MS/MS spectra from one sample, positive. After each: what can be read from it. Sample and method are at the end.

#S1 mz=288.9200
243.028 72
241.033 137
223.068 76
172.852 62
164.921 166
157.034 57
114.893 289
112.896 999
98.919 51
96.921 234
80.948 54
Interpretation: Likely inorganic or metal-containing ion. Estimated probability 0.80. RT 36 s.

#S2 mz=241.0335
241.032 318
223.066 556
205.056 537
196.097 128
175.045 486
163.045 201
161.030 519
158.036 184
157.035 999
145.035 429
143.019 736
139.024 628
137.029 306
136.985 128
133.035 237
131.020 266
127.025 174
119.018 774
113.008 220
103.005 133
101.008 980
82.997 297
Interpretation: Precursor loses HCl to 205.056. RT 41 s.

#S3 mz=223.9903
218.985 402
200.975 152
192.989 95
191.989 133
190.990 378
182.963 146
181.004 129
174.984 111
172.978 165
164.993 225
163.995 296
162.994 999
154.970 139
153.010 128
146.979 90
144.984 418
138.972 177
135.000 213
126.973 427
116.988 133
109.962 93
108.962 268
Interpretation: Likely inorganic or metal-containing ion. Estimated probability 0.80. RT 48 s.

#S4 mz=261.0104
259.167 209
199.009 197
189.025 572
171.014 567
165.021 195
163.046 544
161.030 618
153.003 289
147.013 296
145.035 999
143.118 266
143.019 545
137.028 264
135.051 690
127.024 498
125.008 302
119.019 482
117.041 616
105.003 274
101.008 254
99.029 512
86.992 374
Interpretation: Unassigned. RT 54 s.

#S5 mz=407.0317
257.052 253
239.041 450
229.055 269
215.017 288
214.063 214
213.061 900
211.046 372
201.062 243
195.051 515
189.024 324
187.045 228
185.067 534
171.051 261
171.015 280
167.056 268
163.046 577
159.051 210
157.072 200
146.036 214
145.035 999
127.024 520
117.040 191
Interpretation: Formula candidates: C11H11N4O13+, score 0.14. RT 54 s.

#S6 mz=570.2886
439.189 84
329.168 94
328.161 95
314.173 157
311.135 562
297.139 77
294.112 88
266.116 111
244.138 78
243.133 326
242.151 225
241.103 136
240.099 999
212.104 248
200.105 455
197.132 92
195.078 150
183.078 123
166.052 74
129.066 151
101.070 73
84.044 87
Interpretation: By mass alone: 129.066 C5H9N2O2+, 84.044 C4H6NO+. RT 226 s.

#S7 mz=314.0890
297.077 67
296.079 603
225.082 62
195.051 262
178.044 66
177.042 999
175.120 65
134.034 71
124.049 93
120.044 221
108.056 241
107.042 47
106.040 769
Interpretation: Likely 4-[(2,4-dioxo-1H-pteridin-6-yl)methylamino]benzoic acid, O=C(O)c1ccc(NCc2cnc3[nH]c(=O)[nH]c(=O)c3n2)cc1 (C14H11N5O4, [M+H]+). Class: Pteridines and derivatives. Estimated probability 0.75. RT 229 s.
Chance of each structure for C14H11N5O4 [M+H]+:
4-[(2,4-dioxo-1H-pteridin-6-yl)methylamino]benzoic acid, O=C(O)c1ccc(NCc2cnc3[nH]c(=O)[nH]c(=O)c3n2)cc1, p=0.75
none of these, p=0.25
Fragment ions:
m/z 106.040 C5H4N3+
m/z 108.056 C5H6N3+
m/z 120.044 C7H6NO+ (loss of C7H6N4O3)
m/z 134.034 C6H4N3O+ (loss of C8H8N2O3)
m/z 177.042 C9H7NO3+•
m/z 195.051 C7H7N4O3+ (loss of C7H5NO)
m/z 296.079 C14H10N5O3+ (loss of H2O)

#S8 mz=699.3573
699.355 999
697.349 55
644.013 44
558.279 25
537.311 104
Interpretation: Ion formula probably C33H56NaO14+. A better scan would help confirm this. RT 358 s.

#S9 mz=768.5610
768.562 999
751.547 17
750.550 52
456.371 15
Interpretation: Ion formula probably C43H78NO10+. Estimated probability 0.67. RT 458 s.
Fragment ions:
m/z 750.550 C43H76NO9+ (loss of H2O)
m/z 768.562 C43H78NO10+ precursor

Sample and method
Species: Kyphosus vaigiensis
Instrument: maXis
Preparation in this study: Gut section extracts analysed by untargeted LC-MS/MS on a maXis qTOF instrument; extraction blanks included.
Run details: material: stomach; treatment: Sargassum diet; setting: farmed
Project: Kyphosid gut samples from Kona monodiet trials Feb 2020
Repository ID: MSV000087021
